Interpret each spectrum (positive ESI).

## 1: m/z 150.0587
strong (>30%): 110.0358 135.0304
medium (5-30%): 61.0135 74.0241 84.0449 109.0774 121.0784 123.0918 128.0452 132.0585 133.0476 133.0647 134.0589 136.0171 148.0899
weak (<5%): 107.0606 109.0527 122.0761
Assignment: Ion formula probably C5H12NO2S+. This scan alone may not settle the call. Much of the strong signal is not assigned to this ion. RT = 20 s

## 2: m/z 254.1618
strong (>30%): 195.1132 [C10H15N2O2+ (loss of CH5N3)]
medium (5-30%): 98.0610 [C5H8NO+] 110.0726 125.0711 [C6H9N2O+] 136.0764 [C8H10NO+] 167.1184 [C9H15N2O+ (loss of C2H5N3O)] 194.1296 [C10H16N3O+ (loss of CH4N2O)] 196.1150 254.1610 [precursor]
weak (<5%): 120.0824 165.0556
Assignment: [M+H]+ of C11H19N5O2; a weak lead is Verpacamide A, NC(N)=NCCCC1NC(=O)C2CCCN2C1=O or something close to it. Likely class: Carboxylic acids and derivatives. RT = 26 s.
Chance of each structure for C11H19N5O2 [M+H]+: Verpacamide A, NC(N)=NCCCC1NC(=O)C2CCCN2C1=O, p=0.67; other, p=0.33

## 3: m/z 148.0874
strong (>30%): 133.0638 [C7H7N3+•] 148.0883 [precursor]
medium (5-30%): 93.0453 [C5H5N2+ (loss of C3H5N)] 120.0566 [C6H6N3+ (loss of C2H4)] 132.0551 [C7H6N3+ (loss of CH4)]
weak (<5%): 134.0666
Assignment: Ion formula probably C8H10N3+. RT = 26 s

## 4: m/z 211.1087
strong (>30%): 98.0609 [C5H8NO+] 114.0562 [C5H8NO2+ (loss of C5H7NO)] 211.1081 [precursor]
medium (5-30%): 70.0663 [C4H8N+] 86.0613 [C4H8NO+] 94.0669 95.0635 109.0771 [C6H9N2+] 136.0910 137.1106 140.0838 150.1134 151.0855 [C8H11N2O+ (loss of C2H4O2)] 153.0688 166.0974 209.1284
weak (<5%): 110.0711 147.0930
Assignment: Ion formula probably C10H15N2O3+. This spectrum alone may not be enough to confirm it. RT = 30 s.
Chance of each structure for C10H14N2O3 [M+H]+: Cyclic-Pro-hyp, O=C1C2CC(O)CN2C(=O)C2CCCN12, p=0.14; Pelopurin A, O=C1C2CCCN2C(=O)C2(O)CCCN12, p=0.03; other, p=0.83

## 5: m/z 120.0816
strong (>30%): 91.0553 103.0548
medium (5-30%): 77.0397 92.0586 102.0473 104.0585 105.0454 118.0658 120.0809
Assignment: Neutral losses: NH3 to 103.0548. Fragments with one fitting formula: 118.0658 C8H8N+, 103.0548 C8H7+, 91.0553 C7H7+, 77.0397 C6H5+. Commonly read as 91.0553 (benzyl or tropylium), though other structures fit. RT = 32 s

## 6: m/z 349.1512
strong (>30%): 109.0771 [C6H9N2+] 165.0660 [C8H9N2O2+] 182.0939 [C10H14O3+•] 303.1451 [C15H19N4O3+ (loss of CH2O2)]
medium (5-30%): 119.0608 [C7H7N2+] 121.0759 [C7H9N2+] 122.0607 [C7H8NO+] 134.0612 [C8H8NO+] 138.1031 [C7H12N3+] 147.0554 [C8H7N2O+] 152.0698 [C8H10NO2+] 153.0670 [C7H9N2O2+] 170.0915 [C7H12N3O2+] 224.1064 [C15H14NO+] 241.1427 259.1560 [C14H19N4O+ (loss of C2H2O4)] 304.1505 331.1408 [C16H19N4O4+ (loss of H2O)]
Assignment: C16H21N4O5+; most likely C16H20N4O5 as [M+H]+. No structure assigned. RT = 33 s

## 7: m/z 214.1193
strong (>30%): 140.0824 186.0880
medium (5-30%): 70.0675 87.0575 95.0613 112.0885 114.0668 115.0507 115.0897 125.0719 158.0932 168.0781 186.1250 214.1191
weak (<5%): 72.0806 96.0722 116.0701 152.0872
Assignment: Neutral losses: C2H4 to 186.0880, C2H6O to 168.0781. Fragments with one fitting formula: 125.0719 C6H9N2O+, 95.0613 C5H7N2+. Formula candidates: C9H16N3O3+ (score 0.09, explains 71%). RT = 33 s

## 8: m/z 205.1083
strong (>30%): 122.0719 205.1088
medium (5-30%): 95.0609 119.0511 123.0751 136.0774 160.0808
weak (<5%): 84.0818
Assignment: Fragments with one fitting formula: 95.0609 C5H7N2+. Formula candidates: C10H13N4O+ (score 0.16, explains 51%). RT = 35 s

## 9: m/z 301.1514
strong (>30%): 140.0831 164.0828 [C8H10N3O+]
medium (5-30%): 84.0822 96.0465 97.0759 [C5H9N2+] 99.0595 113.0691 123.0558 [C6H7N2O+] 125.0713 [C6H9N2O+] 138.0662 [C6H8N3O+] 141.0670 [C6H9N2O2+] 141.0871 152.0798 166.0613 [C7H8N3O2+] 182.0894 184.0706 211.1208 [C11H17NO3+•] 212.1022 [C9H14N3O3+ (loss of C3H7NO2)]
Assignment: Ion formula probably C12H21N4O5+. RT = 36 s

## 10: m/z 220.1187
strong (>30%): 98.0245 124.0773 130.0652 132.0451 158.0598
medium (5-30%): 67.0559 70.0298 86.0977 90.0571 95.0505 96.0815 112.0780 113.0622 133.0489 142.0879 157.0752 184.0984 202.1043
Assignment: Ion formula C9H18NO5+; adduct and structure open. This scan alone may not settle the call. RT = 37 s

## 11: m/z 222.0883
strong (>30%): 134.0611 [C8H8NO+ (loss of C2H4N2O2)]
medium (5-30%): 91.0555 [C7H7+] 106.0659 [C7H8N+] 119.0468 135.0600 136.0747 [C8H10NO+ (loss of C2H2N2O2)] 137.0497 137.0707 [C7H9N2O+ (loss of C3H3NO2)] 147.0905 [C9H11N2+ (loss of CHNO3)] 165.1032 204.0769 [C10H10N3O2+ (loss of H2O)] 222.0875 [precursor]
weak (<5%): 109.0763 [C6H9N2+]
Assignment: Ion formula probably C10H12N3O3+. This spectrum alone may not be enough to confirm it. RT = 49 s

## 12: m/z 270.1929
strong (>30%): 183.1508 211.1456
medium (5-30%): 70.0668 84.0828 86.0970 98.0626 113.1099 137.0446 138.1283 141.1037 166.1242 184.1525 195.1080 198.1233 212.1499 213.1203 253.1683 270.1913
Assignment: Fragments with one fitting formula: 138.1283 C9H16N+, 86.0970 C5H12N+. RT = 54 s

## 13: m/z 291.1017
strong (>30%): 145.0318 [C6H9O2S+]
medium (5-30%): 73.0131 84.0462 99.0259 [C5H7S+] 116.0536 [C5H10NS+] 130.0521 [C8H6N2+•] 162.0580 [C6H12NO2S+]
weak (<5%): 102.0570
Assignment: Tentatively CC=CSCC(NC(=O)CCC(N)C(=O)O)C(=O)O (C11H18N2O5S, [M+H]+). Likely class: Carboxylic acids and derivatives. RT = 67 s.
Chance of each structure for C11H18N2O5S [M+H]+: CC=CSCC(NC(=O)CCC(N)C(=O)O)C(=O)O, p=0.64; other, p=0.36

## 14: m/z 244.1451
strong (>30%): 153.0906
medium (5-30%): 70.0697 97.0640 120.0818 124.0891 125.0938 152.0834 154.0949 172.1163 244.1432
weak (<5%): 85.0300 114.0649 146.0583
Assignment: Fragments with one fitting formula: 120.0818 C8H10N+. Formula candidates: C12H23NO2P+ (score 0.58, explains 53%). The first would be C12H22NO2P as [M+H]+. RT = 85 s

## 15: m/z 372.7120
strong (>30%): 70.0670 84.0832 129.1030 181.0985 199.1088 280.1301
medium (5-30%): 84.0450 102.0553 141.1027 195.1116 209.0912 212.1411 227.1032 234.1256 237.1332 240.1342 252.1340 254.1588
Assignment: Fragments with one fitting formula: 129.1030 C6H13N2O+, 102.0553 C4H8NO2+, 84.0450 C4H6NO+. Commonly read as 84.0450 (glutamate or glutamine fragment), though other structures fit. RT = 178 s

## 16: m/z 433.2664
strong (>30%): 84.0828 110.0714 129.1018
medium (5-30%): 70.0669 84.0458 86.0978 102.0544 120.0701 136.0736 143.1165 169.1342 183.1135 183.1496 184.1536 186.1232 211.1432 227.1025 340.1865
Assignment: Fragments with one fitting formula: 102.0544 C4H8NO2+. RT = 188 s

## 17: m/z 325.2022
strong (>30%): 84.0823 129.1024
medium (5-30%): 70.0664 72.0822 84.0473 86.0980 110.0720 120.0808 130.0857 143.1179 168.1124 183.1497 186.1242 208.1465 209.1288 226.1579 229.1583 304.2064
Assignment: Fragments with one fitting formula: 120.0808 C8H10N+, 70.0664 C4H8N+. RT = 188 s

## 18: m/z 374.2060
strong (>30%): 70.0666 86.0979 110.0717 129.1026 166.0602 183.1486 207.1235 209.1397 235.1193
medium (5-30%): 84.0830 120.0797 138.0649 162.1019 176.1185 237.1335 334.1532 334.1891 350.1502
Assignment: Unassigned. RT = 195 s

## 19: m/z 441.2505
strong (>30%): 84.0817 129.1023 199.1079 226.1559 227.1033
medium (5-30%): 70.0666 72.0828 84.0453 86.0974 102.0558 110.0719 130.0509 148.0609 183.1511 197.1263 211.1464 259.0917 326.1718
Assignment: Fragments with one fitting formula: 102.0558 C4H8NO2+, 86.0974 C5H12N+, 84.0817 C5H10N+, 84.0453 C4H6NO+. Commonly read as 86.0974 (leucine or isoleucine immonium), 84.0817 (lysine or pipecolate immonium), 84.0453 (glutamate or glutamine fragment), though other structures fit. RT = 195 s

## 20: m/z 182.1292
strong (>30%): 124.0511 [C5H6N3O+ (loss of C4H10)] 139.0744 [C6H9N3O+•]
medium (5-30%): 125.0544 126.0664 [C5H8N3O+ (loss of C4H8)] 140.0801 182.1294 [precursor]
weak (<5%): 138.0656 [C6H8N3O+ (loss of C3H8)]
Assignment: Ion formula probably C9H16N3O+. This scan alone may not settle the call. RT = 196 s

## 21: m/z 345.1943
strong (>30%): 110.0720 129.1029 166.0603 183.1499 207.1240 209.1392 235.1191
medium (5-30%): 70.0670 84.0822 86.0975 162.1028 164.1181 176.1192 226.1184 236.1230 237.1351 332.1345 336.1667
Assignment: Fragments with one fitting formula: 129.1029 C6H13N2O+, 86.0975 C5H12N+. Commonly read as 86.0975 (leucine or isoleucine immonium), though other structures fit. RT = 197 s

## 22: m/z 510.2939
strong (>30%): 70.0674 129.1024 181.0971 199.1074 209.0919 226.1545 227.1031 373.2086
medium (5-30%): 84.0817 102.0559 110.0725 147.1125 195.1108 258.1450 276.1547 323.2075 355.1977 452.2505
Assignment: Fragments with one fitting formula: 147.1125 C6H15N2O2+, 102.0559 C4H8NO2+, 84.0817 C5H10N+. Commonly read as 84.0817 (lysine or pipecolate immonium), though other structures fit. RT = 197 s

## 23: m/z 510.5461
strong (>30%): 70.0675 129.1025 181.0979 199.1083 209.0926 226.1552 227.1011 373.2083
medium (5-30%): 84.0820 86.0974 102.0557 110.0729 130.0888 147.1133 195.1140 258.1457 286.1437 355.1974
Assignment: Fragments with one fitting formula: 102.0557 C4H8NO2+, 86.0974 C5H12N+, 84.0820 C5H10N+. Commonly read as 84.0820 (lysine or pipecolate immonium), though other structures fit. RT = 198 s

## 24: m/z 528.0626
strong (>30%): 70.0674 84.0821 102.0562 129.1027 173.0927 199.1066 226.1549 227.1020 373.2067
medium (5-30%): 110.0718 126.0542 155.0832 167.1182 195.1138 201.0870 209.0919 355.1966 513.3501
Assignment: Fragments with one fitting formula: 102.0562 C4H8NO2+. RT = 198 s

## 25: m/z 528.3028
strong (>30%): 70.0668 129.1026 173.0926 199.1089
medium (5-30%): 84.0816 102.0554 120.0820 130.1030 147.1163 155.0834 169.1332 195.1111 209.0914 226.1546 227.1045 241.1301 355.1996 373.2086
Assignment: Fragments with one fitting formula: 120.0820 C8H10N+, 102.0554 C4H8NO2+, 84.0816 C5H10N+. Commonly read as 120.0820 (phenylalanine immonium), 84.0816 (lysine or pipecolate immonium), though other structures fit. RT = 200 s

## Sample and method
Source given for the study: food metagenome
Mass spectrometer: maXis
Setting: food
Extract: ethanol
Material: broiler chicken
Method: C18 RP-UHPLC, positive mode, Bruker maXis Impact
Food type: Chicken_NS_as_to_part_roasted_broiled_or_baked_NS_as_to_skin_eaten
Title: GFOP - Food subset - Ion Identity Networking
Tags: GFOP, Food, FoodOmics, untargeted metabolomics
